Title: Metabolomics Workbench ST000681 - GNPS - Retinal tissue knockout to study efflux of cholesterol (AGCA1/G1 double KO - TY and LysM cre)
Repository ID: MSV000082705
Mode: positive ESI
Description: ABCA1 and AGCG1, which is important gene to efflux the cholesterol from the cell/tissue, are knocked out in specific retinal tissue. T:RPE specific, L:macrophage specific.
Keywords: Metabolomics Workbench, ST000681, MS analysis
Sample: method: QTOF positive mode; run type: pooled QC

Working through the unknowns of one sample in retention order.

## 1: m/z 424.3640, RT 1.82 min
89.0597 : 12 | 133.0851 : 37 | 239.1487 : 100 C10H23O6+ (C12H27N lost) | 341.2677 : 20 | 349.2145 : 20 | 383.3292 : 31 | 407.2589 : 14 | 407.3367 : 90 C22H47O6+ (NH3 lost) | 412.2897 : 12 | 424.3641 : 86 C22H50NO6+ (precursor)
Assignment: [M+NH4]+ of C22H46O6; probably Laureth-5, CCCCCCCCCCCCOCCOCCOCCOCCOCCO or a near isomer. Likely class: Organooxygen compounds. Confidence 0.73.
Ranked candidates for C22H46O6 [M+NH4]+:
73% Laureth-5, CCCCCCCCCCCCOCCOCCOCCOCCOCCO
4% CCCCCCCC(C)CCCOCCOCCOCCOCCOCCO
4% CCCCCCCCCC(C)COCCOCCOCCOCCOCCO
3% CCCCCCCCC(C)CCOCCOCCOCCOCCOCCO
16% other

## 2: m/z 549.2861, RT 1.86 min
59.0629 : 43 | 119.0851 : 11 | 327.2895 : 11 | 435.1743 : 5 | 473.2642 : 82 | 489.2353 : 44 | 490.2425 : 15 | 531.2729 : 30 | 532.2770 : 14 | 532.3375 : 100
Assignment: Mass differences fit H2O to 531.2729. Fragments with one fitting formula: 119.0851 C9H11+.

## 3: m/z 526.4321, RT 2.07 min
133.0857 : 12 | 177.1116 : 6 | 327.2013 : 44 C14H31O8+ (C13H29N lost) | 453.1220 : 6 | 455.1337 : 7 | 509.1852 : 20 | 509.4037 : 11 C27H57O8+ (NH3 lost) | 511.1997 : 8 | 511.3604 : 22 | 526.4307 : 100 C27H60NO8+ (precursor)
Assignment: Likely formula C27H56O8 ([M+NH4]+, ion C27H60NO8+). A better scan would help confirm this. Confidence 0.71.
Ranked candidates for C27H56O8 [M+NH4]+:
22% CCCCCCCCCCCCCOCCOCCOCCOCCOCCOCCOCCO
7% CC(C)CCCCCCCCCCOCCOCCOCCOCCOCCOCCOCCO
71% other

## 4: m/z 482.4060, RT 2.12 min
89.0603 : 8 | 133.0860 : 15 | 177.1118 : 9 | 195.1226 : 2 | 239.1487 : 2 | 283.1753 : 66 C12H27O7+ (C13H29N lost) | 425.2657 : 12 | 443.3354 : 78 | 465.3785 : 24 C25H53O7+ (NH3 lost) | 482.4057 : 100 C25H56NO7+ (precursor)
Assignment: Likely formula C25H52O7 ([M+NH4]+, ion C25H56NO7+). Confidence 0.98.
Ranked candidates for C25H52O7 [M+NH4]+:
20% CCCCCCCCCCCCCOCCOCCOCCOCCOCCOCCO
9% CCCCCCCCCCCC(C)OCCOCCOCCOCCOCCOCCO (in silico)
71% other

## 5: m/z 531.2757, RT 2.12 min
119.0855 : 52 C9H11+ | 133.0647 : 14 C9H9O+ | 235.1474 : 5 C18H19+ | 263.1279 : 8 C15H19O4+ | 307.1174 : 8 C16H19O6+ | 397.2007 : 14 C24H29O5+ (C9H10O lost) | 411.1803 : 12 C24H27O6+ (C9H12 lost) | 482.4070 : 5 | 487.3622 : 9 | 531.2728 : 100 C33H39O6+ (precursor)
Assignment: Tentative composition C33H39O6+. Another ion of the same compound would help confirm this. Confidence 0.77.

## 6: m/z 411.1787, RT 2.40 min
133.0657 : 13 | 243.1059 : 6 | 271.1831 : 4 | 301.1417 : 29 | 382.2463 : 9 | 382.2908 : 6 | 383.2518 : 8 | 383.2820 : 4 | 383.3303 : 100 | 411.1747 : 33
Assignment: Tentative composition C22H28NaO6+. A better scan would help confirm this. Some main peaks are unassigned, so the spectrum may be mixed.

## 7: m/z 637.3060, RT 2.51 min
337.0242 : 6 | 393.0866 : 6 C15H23O8P2+ | 469.1177 : 4 C21H27O8P2+ (C12H24 lost) | 501.3788 : 6 | 525.1808 : 20 C25H35O8P2+ (C8H16 lost) | 581.2429 : 60 C29H43O8P2+ (C4H8 lost) | 635.2742 : 1 | 637.3052 : 100 C33H51O8P2+ (precursor)
Assignment: Tentative composition C33H51O8P2+. Another ion of the same compound would help confirm this. Confidence 0.76.

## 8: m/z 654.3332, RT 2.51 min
337.0225 : 8 | 393.0849 : 10 C15H23O8P2+ | 525.1785 : 26 C25H35O8P2+ (C8H19N lost) | 581.2409 : 83 C29H43O8P2+ (C4H11N lost) | 637.3035 : 100 C33H51O8P2+ (NH3 lost) | 638.3621 : 7 | 638.7612 : 8 | 638.9596 : 8 | 639.1492 : 8 | 654.3308 : 21 C33H54NO8P2+ (precursor)
Assignment: [M+NH4]+ of C33H50O8P2; best candidate, uncertain: CC(C)(C)c1ccc(OP2(=O)OCC3(CO2)COP(=O)(Oc2ccc(C(C)(C)C)cc2C(C)(C)C)OC3)c(C(C)(C)C)c1. Confidence 0.63.
Ranked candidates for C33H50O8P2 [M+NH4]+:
63% CC(C)(C)c1ccc(OP2(=O)OCC3(CO2)COP(=O)(Oc2ccc(C(C)(C)C)cc2C(C)(C)C)OC3)c(C(C)(C)C)c1
37% other

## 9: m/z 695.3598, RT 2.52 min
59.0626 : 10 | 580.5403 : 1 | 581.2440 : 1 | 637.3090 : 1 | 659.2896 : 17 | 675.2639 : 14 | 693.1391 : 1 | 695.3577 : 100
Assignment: Tentative composition C35H57N2O8P2+. Another ion of the same compound would help confirm this.

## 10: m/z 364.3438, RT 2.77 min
89.0608 : 14 | 133.0837 : 9 | 149.0215 : 11 | 151.0963 : 100 C6H15O4+ | 309.2807 : 6 | 327.2173 : 7 | 337.2144 : 18 | 345.2286 : 6 | 347.3166 : 34 C20H43O4+ (NH3 lost) | 364.3416 : 21 C20H46NO4+ (precursor)
Assignment: Likely formula C20H42O4 ([M+NH4]+, ion C20H46NO4+). A better scan would help confirm this. Confidence 0.77.
Ranked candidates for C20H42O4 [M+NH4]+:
43% 2-[2-(2-tetradecoxyethoxy)ethoxy]ethanol, CCCCCCCCCCCCCCOCCOCCOCCO
57% other

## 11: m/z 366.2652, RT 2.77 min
88.0761 : 2 | 88.1129 : 100 C5H14N+ | 149.0258 : 2 | 151.0962 : 14 C6H15O4+ | 347.3198 : 10 | 364.2877 : 2 | 364.3420 : 4 | 366.2600 : 8 C21H36NO4+ (precursor)
Assignment: Tentative composition C21H36NO4+. Confidence 0.85.
Ranked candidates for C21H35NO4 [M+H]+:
7% CCCCCCCCCCCCNC(Cc1ccc(O)c(O)c1)C(=O)O
93% other

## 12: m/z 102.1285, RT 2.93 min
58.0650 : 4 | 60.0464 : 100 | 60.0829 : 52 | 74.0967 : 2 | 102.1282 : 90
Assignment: Tentative composition C6H16N+. Some main peaks are unassigned, so the spectrum may be mixed.

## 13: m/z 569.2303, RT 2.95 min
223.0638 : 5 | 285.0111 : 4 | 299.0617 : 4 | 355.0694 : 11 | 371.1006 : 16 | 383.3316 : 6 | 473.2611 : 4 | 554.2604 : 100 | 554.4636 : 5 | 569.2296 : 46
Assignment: Tentative composition C33H38KO6+. Another ion of the same compound would help confirm this. Some main peaks are unassigned, so the spectrum may be mixed.

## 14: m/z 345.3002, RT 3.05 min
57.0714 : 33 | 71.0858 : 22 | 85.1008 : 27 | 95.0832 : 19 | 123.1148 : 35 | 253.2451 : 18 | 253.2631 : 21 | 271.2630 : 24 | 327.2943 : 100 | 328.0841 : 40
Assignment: Composition C20H41O4+; not identified further.

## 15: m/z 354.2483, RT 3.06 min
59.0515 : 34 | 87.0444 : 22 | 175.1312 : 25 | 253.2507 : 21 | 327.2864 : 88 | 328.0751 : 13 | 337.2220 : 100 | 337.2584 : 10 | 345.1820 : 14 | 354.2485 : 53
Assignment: Tentative composition C16H36NO7+. The call may need more than this one scan.

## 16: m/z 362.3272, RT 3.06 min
57.0724 : 4 | 71.0871 : 3 | 95.0861 : 3 | 253.2534 : 28 C17H33O+ (C3H11NO3 lost) | 271.2637 : 6 C17H35O2+ (C3H9NO2 lost) | 327.2902 : 100 C20H39O3+ (H2O + NH3 lost) | 337.2238 : 4 | 345.3004 : 61 C20H41O4+ (NH3 lost) | 354.2529 : 3 | 362.3253 : 11 C20H44NO4+ (precursor)
Assignment: Likely the lipid MG 17:0 (C20H40O4, [M+NH4]+). Confidence 0.83.

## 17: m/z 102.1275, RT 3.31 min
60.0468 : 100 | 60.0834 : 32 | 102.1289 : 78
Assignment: Tentative composition C6H16N+. Some main peaks are unassigned, so the spectrum may be mixed.

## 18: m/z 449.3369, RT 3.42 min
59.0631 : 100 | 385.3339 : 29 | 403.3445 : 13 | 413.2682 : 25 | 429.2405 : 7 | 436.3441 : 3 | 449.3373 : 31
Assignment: Tentative composition C29H46NaO2+. May be an in-source fragment. Some main peaks are unassigned, so the spectrum may be mixed.

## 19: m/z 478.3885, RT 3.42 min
88.1130 : 100 C5H14N+ | 385.3330 : 13 C23H45O4+ (C6H7N lost) | 403.3428 : 6 | 413.2655 : 11 | 429.2446 : 4 | 449.3396 : 24 | 464.3795 : 3 | 478.3919 : 22 C29H52NO4+ (precursor)
Assignment: Tentative composition C29H52NO4+. Confidence 0.59.

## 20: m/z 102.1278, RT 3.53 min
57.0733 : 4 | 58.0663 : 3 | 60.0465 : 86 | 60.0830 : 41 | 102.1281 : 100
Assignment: Tentative composition C6H16N+.

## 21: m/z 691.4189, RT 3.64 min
149.0230 : 5 C8H5O3+ | 279.1578 : 11 | 301.1395 : 36 C16H22NaO4+ | 391.2835 : 30 | 413.2659 : 100 | 423.3467 : 2 | 682.3720 : 3 | 686.4614 : 2 | 686.5244 : 4 | 691.4162 : 30 C40H60NaO8+ (precursor)
Assignment: Likely formula C40H60O8 ([M+Na]+, ion C40H60NaO8+). Confidence 0.84.

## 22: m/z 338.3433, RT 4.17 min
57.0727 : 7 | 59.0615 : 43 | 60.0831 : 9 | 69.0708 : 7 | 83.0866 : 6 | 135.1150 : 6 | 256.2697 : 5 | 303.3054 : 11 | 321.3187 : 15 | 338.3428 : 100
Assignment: Tentative composition C22H44NO+.

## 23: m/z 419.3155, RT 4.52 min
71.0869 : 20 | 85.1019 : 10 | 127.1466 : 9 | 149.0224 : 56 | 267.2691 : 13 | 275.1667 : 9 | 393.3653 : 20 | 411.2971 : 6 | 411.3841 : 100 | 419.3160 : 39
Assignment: Likely formula C26H42O4 ([M+H]+, ion C26H43O4+).

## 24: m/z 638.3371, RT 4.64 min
271.2044 : 19 C19H27O+ | 279.1131 : 18 | 335.1761 : 29 | 453.1209 : 25 C21H27O7P2+ (C12H27N lost) | 509.1834 : 68 C25H35O7P2+ (C8H19N lost) | 565.2460 : 81 C29H43O7P2+ (C4H11N lost) | 621.3083 : 100 C33H51O7P2+ (NH3 lost) | 622.3653 : 15 | 622.7457 : 14 | 623.1279 : 16
Assignment: Tentative composition C33H54NO7P2+. Confidence 0.59.
Ranked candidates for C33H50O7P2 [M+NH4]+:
39% CC(C)(C)c1ccc(OP2OCC3(CO2)COP(=O)(Oc2ccc(C(C)(C)C)cc2C(C)(C)C)OC3)c(C(C)(C)C)c1
61% other

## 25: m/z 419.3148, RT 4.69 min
57.0732 : 24 | 71.0869 : 46 | 85.1016 : 30 C6H13+ | 127.1486 : 14 C9H19+ | 149.0222 : 100 C8H5O3+ | 167.0322 : 6 | 275.1611 : 23 | 293.1706 : 8 | 338.3389 : 37 | 419.3145 : 69 C26H43O4+ (precursor)
Assignment: [M+H]+ of C26H42O4; a weak lead is Diisononyl phthalate, CC(C)CCCCCCOC(=O)c1ccccc1C(=O)OCCCCCCC(C)C or something close to it. A better scan would help confirm this. Confidence 0.70.
Ranked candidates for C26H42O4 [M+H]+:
36% Diisononyl phthalate, CC(C)CCCCCCOC(=O)c1ccccc1C(=O)OCCCCCCC(C)C
8% Bis(3,5,5-trimethylhexyl) phthalate, CC(CCOC(=O)c1ccccc1C(=O)OCCC(C)CC(C)(C)C)CC(C)(C)C
4% Dinonyl phthalate, CCCCCCCCCOC(=O)c1ccccc1C(=O)OCCCCCCCCC
52% other

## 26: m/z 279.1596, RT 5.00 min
121.0285 : 9 C7H5O2+ (C9H18O2 lost) | 149.0230 : 100 C8H5O3+ (C8H18O lost) | 205.0860 : 17 C12H13O3+ (C4H10O lost) | 279.1599 : 12 C16H23O4+ (precursor)
Assignment: [M+H]+ of C16H22O4; a weak lead is Dibutyl phthalate, CCCCOC(=O)c1ccccc1C(=O)OCCCC or something close to it. Likely class: Benzene and substituted derivatives. Confidence 0.52.
Ranked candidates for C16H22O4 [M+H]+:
30% Octyl hydrogen phthalate, CCCCCCCCOC(=O)c1ccccc1C(=O)O
11% Dibutyl phthalate, CCCCOC(=O)c1ccccc1C(=O)OCCCC
5% Diisobutyl phthalate, CC(C)COC(=O)c1ccccc1C(=O)OCC(C)C
4% Butyl isobutyl phthalate, CCCCOC(=O)c1ccccc1C(=O)OCC(C)C
50% other

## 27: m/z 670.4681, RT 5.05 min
119.0856 : 38 C9H11+ | 239.2354 : 18 C16H31O+ | 301.1413 : 63 C18H21O4+ | 385.2942 : 56 C22H41O5+ | 433.3321 : 14 C27H45O4+ | 478.3899 : 21 C29H52NO4+ (C11H12O3 lost) | 501.3563 : 31 C31H49O5+ (C9H15NO2 lost) | 519.3681 : 74 C31H51O6+ (C9H13NO lost) | 653.4421 : 100 C40H61O7+ (NH3 lost) | 670.4711 : 72 C40H64NO7+ (precursor)
Assignment: Tentative composition C40H64NO7+. Confidence 0.62.

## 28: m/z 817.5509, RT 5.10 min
163.1109 : 10 C11H15O+ | 219.1735 : 14 C15H23O+ | 576.2695 : 15 C32H38N3O7+ | 632.3368 : 27 C36H46N3O7+ (C12H27N lost) | 643.4719 : 19 | 688.3950 : 61 C40H54N3O7+ (C8H19N lost) | 740.5450 : 7 | 744.4551 : 22 C44H62N3O7+ (C4H11N lost) | 784.4967 : 19 | 817.5487 : 100 C48H73N4O7+ (precursor)
Assignment: Tentative composition C48H73N4O7+. A better scan would help confirm this. Confidence 0.62.

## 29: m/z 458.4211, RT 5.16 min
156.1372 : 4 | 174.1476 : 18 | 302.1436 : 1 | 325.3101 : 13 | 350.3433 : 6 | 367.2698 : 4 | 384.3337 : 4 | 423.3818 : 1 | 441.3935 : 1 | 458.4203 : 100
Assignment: Candidate ion formulas, none certain: C27H56NO4+ (score 0.85, explains 59%). Under C27H56NO4+: fragments: 441.3935 C27H53O4+, 423.3818 C27H51O3+, 325.3101 C21H41O2+, 174.1476 C9H20NO2+, 156.1372 C9H18NO+.

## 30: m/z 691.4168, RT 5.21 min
149.0230 : 55 C8H5O3+ | 167.0323 : 13 | 205.0867 : 17 C12H13O3+ | 279.1591 : 49 C16H23O4+ | 301.1425 : 36 | 391.2813 : 100 | 413.2655 : 96 | 686.4484 : 9 | 686.5215 : 8 | 691.4240 : 25 C40H60NaO8+ (precursor)
Assignment: Likely formula C40H60O8 ([M+Na]+, ion C40H60NaO8+). Confidence 0.82.

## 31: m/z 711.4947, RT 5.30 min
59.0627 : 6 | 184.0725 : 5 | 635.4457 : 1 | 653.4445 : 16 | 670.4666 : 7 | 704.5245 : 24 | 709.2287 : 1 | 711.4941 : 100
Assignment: Tentative composition C40H72O8P+. Another ion of the same compound would help confirm this.

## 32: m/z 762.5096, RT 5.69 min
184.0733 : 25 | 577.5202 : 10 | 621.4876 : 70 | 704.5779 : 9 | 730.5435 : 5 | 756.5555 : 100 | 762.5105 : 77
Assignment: Tentative composition C43H73NO8P+. A better scan would help confirm this.

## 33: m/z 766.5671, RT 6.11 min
184.0729 : 47 C5H15NO4P+ | 623.5018 : 9 | 624.5048 : 12 | 625.5088 : 100 | 732.5546 : 69
Assignment: Tentative composition C44H81NO7P+. Confidence 0.82.

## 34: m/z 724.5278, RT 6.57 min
203.1789 : 4 C15H23+ | 266.2840 : 4 C18H36N+ | 269.2264 : 4 C20H29+ | 279.2680 : 4 C19H35O+ | 361.2731 : 78 C23H37O3+ | 364.2607 : 49 | 484.2826 : 9 C25H43NO6P+ | 583.5087 : 31 C39H67O3+ (C2H8NO4P lost) | 706.5166 : 5 C41H73NO6P+ (H2O lost) | 724.5271 : 100 C41H75NO7P+ (precursor)
Assignment: Tentatively the lipid PE O-36:5 (C41H74NO7P, [M+H]+). Confidence 0.59.
